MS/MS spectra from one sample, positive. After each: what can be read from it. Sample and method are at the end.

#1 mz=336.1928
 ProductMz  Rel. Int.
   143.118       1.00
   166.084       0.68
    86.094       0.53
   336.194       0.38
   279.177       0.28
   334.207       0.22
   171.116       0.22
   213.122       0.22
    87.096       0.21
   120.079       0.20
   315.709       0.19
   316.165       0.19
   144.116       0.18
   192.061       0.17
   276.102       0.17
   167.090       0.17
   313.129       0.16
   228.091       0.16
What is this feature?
C17H26N3O4+; most likely C17H25N3O4 as [M+H]+. No structure assigned. Retention time: 182 s.

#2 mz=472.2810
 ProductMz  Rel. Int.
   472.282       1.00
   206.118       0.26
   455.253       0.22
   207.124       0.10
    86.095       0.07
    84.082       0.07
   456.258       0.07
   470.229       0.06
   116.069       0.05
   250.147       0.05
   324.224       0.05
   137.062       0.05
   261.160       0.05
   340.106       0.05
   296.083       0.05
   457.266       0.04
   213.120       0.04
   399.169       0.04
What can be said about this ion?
Neutral losses: NH3 to 455.253. Small ions: 86.095 C5H12N+. Possible markers: 86.095 (leucine or isoleucine immonium). Retention time: 173 s.

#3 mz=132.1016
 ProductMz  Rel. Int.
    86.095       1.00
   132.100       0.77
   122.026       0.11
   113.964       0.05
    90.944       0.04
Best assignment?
Ion formula probably C6H14NO2+. Retention time: 175 s.

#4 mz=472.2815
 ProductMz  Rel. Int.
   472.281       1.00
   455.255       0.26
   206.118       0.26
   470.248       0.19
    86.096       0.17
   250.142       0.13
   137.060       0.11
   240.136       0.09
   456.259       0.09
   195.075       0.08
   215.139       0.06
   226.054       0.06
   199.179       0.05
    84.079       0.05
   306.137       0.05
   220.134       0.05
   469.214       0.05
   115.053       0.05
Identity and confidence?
Small ions: 115.053 C9H7+, 86.096 C5H12N+. Possible markers: 86.096 (leucine or isoleucine immonium). Retention time: 174 s.

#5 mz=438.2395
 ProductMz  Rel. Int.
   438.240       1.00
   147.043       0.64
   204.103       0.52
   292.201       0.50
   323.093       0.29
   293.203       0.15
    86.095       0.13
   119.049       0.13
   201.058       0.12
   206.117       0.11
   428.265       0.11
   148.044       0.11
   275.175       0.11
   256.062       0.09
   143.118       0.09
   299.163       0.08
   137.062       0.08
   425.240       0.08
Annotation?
Ion formula probably C25H32N3O4+. A better scan would help confirm this. Retention time: 177 s.

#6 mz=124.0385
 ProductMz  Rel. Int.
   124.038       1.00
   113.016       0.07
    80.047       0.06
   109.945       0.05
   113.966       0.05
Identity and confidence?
Reads as inorganic or metal-containing ion. A better scan would help confirm this. Retention time: 183 s.

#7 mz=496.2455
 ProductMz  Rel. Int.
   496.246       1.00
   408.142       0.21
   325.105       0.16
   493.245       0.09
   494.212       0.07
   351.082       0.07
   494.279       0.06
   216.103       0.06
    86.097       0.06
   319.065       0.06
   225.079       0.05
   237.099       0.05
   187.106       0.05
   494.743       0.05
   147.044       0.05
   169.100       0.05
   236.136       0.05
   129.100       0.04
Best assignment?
Ion formula probably C27H34N3O6+. Retention time: 174 s.
Peak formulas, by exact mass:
m/z 86.097 C5H12N+
m/z 147.044 C9H7O2+
m/z 237.099 C12H15NO4+•
m/z 351.082 C18H13N3O5+•
m/z 408.142 C23H22NO6+
m/z 496.246 C27H34N3O6+ precursor

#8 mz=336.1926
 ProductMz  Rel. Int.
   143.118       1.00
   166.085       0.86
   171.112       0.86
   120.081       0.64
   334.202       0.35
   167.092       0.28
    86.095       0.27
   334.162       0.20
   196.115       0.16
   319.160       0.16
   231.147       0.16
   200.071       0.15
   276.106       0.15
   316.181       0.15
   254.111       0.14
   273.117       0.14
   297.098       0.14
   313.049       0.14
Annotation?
C17H26N3O4+; most likely C17H25N3O4 as [M+H]+. No structure assigned. Retention time: 181 s.

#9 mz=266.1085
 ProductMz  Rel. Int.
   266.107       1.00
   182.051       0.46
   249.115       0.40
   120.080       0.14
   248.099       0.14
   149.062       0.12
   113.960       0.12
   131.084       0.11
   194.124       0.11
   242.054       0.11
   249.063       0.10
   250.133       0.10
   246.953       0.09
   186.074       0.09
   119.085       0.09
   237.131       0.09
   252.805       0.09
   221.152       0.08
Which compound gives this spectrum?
No annotation. Retention time: 180 s.

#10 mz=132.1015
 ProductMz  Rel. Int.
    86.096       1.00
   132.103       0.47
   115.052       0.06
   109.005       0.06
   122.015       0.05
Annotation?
C6H14NO2+; most likely C6H13NO2 as [M+H]+. No structure assigned. A better scan would help confirm this. Retention time: 180 s.
Possible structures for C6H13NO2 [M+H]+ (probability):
43% Leucine, CC(C)CC(N)C(=O)O
5% Isoleucine, CCC(C)C(N)C(=O)O
52% none of these
Peak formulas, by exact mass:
m/z 86.096 C5H12N+
m/z 132.103 C6H14NO2+ precursor

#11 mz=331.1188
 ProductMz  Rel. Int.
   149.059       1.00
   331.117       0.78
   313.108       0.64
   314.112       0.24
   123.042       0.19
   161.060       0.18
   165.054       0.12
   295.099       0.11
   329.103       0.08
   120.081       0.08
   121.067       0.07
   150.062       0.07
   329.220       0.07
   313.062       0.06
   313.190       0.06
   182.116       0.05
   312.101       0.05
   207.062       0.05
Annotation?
C18H19O6+; most likely C18H18O6 as [M+H]+. No structure assigned. A better scan would help confirm this. Retention time: 176 s.
Peak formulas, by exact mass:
m/z 149.059 C9H9O2+
m/z 161.060 C10H9O2+
m/z 165.054 C9H9O3+
m/z 331.117 C18H19O6+ precursor

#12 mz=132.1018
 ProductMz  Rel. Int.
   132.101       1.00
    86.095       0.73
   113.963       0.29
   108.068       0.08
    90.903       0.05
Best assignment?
The ion is C6H14NO2+. A better scan would help confirm this. Retention time: 183 s.

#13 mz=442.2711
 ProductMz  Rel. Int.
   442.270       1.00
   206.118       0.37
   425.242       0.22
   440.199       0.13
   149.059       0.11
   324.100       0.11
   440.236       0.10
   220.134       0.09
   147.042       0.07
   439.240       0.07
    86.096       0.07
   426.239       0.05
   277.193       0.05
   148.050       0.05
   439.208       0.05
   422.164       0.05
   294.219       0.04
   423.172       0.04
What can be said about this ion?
The ion is C25H36N3O4+. A better scan would help confirm this. Retention time: 177 s.

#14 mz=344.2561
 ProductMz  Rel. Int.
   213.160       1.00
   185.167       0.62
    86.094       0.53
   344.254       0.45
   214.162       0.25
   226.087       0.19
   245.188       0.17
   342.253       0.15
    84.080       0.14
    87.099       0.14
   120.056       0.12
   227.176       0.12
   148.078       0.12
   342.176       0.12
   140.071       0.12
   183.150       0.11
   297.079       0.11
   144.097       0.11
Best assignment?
The ion is C17H34N3O4+. A better scan would help confirm this. Retention time: 174 s.

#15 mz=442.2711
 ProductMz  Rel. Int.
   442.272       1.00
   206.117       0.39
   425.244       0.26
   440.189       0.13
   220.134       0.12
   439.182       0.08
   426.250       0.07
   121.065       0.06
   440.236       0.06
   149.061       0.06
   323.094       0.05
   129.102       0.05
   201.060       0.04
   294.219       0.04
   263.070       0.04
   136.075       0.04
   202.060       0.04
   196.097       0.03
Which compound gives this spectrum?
Small ions: 129.102 C6H13N2O+, 121.065 C8H9O+. Retention time: 176 s.

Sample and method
Source: Mus musculus
Instrument: maXis
Study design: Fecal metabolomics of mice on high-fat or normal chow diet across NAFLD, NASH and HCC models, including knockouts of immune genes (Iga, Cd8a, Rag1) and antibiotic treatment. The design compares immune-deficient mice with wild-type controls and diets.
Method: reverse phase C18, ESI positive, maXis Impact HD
Genotype: Iga knockout
Antibiotics: none
Extract: ethanol-water (9:1)
Material: feces
Time: 11 months
Treatment: normal chow diet
Health: NASH, adenomas, no IgA
Strain: C57Bl/6
Data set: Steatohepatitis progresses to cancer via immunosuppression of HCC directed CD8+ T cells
